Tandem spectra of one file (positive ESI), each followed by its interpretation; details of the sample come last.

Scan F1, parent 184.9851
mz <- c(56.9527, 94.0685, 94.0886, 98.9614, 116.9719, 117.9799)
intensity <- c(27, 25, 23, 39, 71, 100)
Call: Reads as inorganic or metal-containing ion. tR 0.8 min. Energy setting: 50.

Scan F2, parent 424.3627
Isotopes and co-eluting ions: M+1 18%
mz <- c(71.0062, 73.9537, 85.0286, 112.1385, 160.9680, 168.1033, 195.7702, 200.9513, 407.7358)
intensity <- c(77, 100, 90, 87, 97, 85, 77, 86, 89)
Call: Best ion formula, uncertain: C22H50NO6+. This scan alone may not settle the call. Some main peaks are unassigned, so the spectrum may be mixed. tR 0.8 min. Energy setting: 50.

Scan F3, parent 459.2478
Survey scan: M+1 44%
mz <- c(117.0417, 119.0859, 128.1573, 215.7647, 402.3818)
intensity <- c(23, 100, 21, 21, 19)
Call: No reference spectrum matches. Candidate ion formulas, none certain: C25H35N2O6+ 0.18. tR 0.9 min. Energy setting: 50.

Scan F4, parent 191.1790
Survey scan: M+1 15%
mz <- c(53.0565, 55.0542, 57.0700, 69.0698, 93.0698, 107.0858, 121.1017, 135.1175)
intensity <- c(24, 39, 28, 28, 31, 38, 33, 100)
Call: The ion is C14H23+. This scan alone may not settle the call. tR 0.9 min. Energy setting: 50.

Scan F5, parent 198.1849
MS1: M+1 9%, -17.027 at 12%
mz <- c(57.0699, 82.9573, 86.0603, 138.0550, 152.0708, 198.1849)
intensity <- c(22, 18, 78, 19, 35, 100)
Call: C12H24NO+; most likely C12H23NO as [M+H]+. No structure assigned. tR 0.9 min. Energy setting: 50.
Chance of each structure for C12H23NO [M+H]+: N-Octyl-2-pyrrolidone, CCCCCCCCN1CCCC1=O: 42%; something else: 58%

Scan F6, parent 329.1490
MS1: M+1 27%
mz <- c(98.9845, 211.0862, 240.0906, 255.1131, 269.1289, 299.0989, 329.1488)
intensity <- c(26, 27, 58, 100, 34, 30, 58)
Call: Best ion formula, uncertain: C18H21N2O4+. tR 0.9 min. Energy setting: 50.

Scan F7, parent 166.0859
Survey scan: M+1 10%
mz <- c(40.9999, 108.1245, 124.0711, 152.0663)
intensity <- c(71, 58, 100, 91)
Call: The ion is C9H12NO2+. Some main peaks are unassigned, so the spectrum may be mixed. tR 0.9 min. Energy setting: 50.

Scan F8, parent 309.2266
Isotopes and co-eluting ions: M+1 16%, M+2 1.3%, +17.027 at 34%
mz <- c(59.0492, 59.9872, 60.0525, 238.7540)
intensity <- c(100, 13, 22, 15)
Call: [M+H]+ of C15H32O6, probably PPG (5), CC(O)COC(C)COC(C)COC(C)COC(C)CO. Likely class: Organooxygen compounds. tR 0.9 min. Energy setting: 50.
Chance of each structure for C15H32O6 [M+H]+: PPG (5), CC(O)COC(C)COC(C)COC(C)COC(C)CO: 83%; CC(O)COC(C)COCC(C)OCC(C)OCC(C)O: 4%; something else: 13%

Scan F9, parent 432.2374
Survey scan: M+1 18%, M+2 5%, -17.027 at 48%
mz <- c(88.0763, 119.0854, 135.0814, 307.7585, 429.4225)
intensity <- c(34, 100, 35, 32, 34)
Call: Best ion formula, uncertain: C24H34NO6+. tR 0.9 min. Energy setting: 50.

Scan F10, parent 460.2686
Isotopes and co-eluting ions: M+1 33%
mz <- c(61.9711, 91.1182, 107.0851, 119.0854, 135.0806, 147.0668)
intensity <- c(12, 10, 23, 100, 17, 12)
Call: Best ion formula, uncertain: C26H38NO6+. This scan alone may not settle the call. tR 0.9 min. Energy setting: 50.

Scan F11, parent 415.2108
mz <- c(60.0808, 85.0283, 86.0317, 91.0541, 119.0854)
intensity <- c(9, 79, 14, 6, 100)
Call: C24H31O6+; most likely C24H30O6 as [M+H]+. No structure assigned. The spectrum may be mixed. tR 0.9 min. Energy setting: 50.
Chance of each structure for C24H32O7 [M+H-H2O]+: Schizandrin, COc1cc2c(c(OC)c1OC)-c1c(cc(OC)c(OC)c1OC)CC(C)(O)C(C)C2: 11%; something else: 89%

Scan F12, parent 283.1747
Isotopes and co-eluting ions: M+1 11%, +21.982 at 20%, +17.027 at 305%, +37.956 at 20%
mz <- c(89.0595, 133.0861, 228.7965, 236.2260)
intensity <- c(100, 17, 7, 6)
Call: Tentatively Hexaethylene glycol, OCCOCCOCCOCCOCCOCCO (C12H26O7, [M+H]+). Likely class: Organooxygen compounds. tR 1.0 min. Energy setting: 50.
Chance of each structure for C12H26O7 [M+H]+: Hexaethylene glycol, OCCOCCOCCOCCOCCOCCO: 64%; something else: 36%

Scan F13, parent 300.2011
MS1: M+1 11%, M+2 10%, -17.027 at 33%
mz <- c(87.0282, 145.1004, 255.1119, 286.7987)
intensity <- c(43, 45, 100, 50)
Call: The ion is C12H30NO7+. Another ion of the same compound would help confirm this. Some main peaks are unassigned, so the spectrum may be mixed. tR 1.0 min. Energy setting: 50.

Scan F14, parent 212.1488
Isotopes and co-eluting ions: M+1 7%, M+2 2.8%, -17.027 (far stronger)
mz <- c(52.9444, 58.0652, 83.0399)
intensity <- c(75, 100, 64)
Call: Best ion formula, uncertain: C8H22NO5+. tR 1.0 min. Energy setting: 50.

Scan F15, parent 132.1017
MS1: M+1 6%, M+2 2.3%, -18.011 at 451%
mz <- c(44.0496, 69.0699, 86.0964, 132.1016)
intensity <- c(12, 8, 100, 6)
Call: [M+H]+ of C6H13NO2; probably Leucine, CC(C)CC(N)C(=O)O or a near isomer. Likely class: Carboxylic acids and derivatives. tR 1.0 min. Energy setting: 50.
Chance of each structure for C6H13NO2 [M+H]+: Leucine, CC(C)CC(N)C(=O)O: 82%; something else: 18%

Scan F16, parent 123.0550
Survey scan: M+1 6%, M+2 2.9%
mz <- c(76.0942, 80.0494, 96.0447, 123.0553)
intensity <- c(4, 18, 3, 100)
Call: Tentatively Nicotinamide, NC(=O)c1cccnc1 (C6H6N2O, [M+H]+). tR 1.0 min. Energy setting: 50.
Chance of each structure for C6H6N2O [M+H]+: Nicotinamide, NC(=O)c1cccnc1: 53%; Isonicotinamide, NC(=O)c1ccncc1: 10%; something else: 37%

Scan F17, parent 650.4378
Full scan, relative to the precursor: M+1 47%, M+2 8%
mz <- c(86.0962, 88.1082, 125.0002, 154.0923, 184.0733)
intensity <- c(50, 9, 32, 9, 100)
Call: A weak lead: PC 25:1;O, C33H65NO9P, [M]+. tR 1.0 min. Energy setting: 50.

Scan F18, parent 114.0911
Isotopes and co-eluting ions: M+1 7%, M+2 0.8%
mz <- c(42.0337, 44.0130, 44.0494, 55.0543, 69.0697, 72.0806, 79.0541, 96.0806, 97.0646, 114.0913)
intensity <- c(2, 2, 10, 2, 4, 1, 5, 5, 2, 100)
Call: [M+H]+ of C6H11NO, probably Caprolactam, OC1=NCCCCC1. Likely class: Lactams. tR 1.0 min. Energy setting: 50.
Chance of each structure for C6H11NO [M+H]+: Caprolactam, OC1=NCCCCC1: 79%; Cyclohexanone oxime, ON=C1CCCCC1: 9%; something else: 12%

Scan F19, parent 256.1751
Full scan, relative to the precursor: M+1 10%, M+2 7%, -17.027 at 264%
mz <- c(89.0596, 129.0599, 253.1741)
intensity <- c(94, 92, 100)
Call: The ion is C10H26NO6+. Another ion of the same compound would help confirm this. Some main peaks are unassigned, so the spectrum may be mixed. tR 1.0 min. Energy setting: 50.

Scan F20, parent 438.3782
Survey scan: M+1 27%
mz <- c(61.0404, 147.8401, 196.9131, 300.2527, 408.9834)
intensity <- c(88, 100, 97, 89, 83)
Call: The ion is C23H52NO6+. This scan alone may not settle the call. Some main peaks are unassigned, so the spectrum may be mixed. tR 1.0 min. Energy setting: 50.

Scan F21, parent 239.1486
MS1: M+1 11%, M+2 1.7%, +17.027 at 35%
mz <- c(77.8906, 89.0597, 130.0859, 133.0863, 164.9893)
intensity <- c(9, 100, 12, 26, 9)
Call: Tentatively pentaethylene glycol, OCCOCCOCCOCCOCCO (C10H22O6, [M+H]+). tR 1.0 min. Energy setting: 50.
Chance of each structure for C10H22O6 [M+H]+: pentaethylene glycol, OCCOCCOCCOCCOCCO: 52%; something else: 48%

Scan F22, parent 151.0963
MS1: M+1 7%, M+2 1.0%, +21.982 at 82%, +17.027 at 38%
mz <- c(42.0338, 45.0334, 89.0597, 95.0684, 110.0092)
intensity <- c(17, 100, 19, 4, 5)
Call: Tentatively Triethylene glycol, OCCOCCOCCO (C6H14O4, [M+H]+). tR 1.0 min. Energy setting: 50.
Chance of each structure for C6H14O4 [M+H]+: Triethylene glycol, OCCOCCOCCO: 55%; something else: 45%

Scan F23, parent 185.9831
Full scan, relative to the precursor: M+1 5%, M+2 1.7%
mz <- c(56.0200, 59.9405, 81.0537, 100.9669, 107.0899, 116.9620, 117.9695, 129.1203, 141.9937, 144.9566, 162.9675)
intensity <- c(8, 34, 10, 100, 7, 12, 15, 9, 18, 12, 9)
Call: Reads as inorganic or metal-containing ion. tR 1.0 min. Energy setting: 50.

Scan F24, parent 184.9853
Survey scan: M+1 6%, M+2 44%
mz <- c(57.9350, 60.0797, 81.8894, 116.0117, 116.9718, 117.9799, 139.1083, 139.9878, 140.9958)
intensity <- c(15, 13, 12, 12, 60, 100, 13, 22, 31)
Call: Reads as inorganic or metal-containing ion. tR 1.1 min. Energy setting: 50.

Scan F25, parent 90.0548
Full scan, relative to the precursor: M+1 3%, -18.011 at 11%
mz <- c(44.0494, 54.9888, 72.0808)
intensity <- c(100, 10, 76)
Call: C3H8NO2+; most likely C3H7NO2 as [M+H]+. No structure assigned. tR 1.1 min. Energy setting: 50.
Chance of each structure for C3H7NO2 [M+H]+: Sarcosine, CNCC(=O)O: 14%; something else: 86%

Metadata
Instrument: Thermo Orbitrap Exploris 240
Run type: pooled QC
Sample: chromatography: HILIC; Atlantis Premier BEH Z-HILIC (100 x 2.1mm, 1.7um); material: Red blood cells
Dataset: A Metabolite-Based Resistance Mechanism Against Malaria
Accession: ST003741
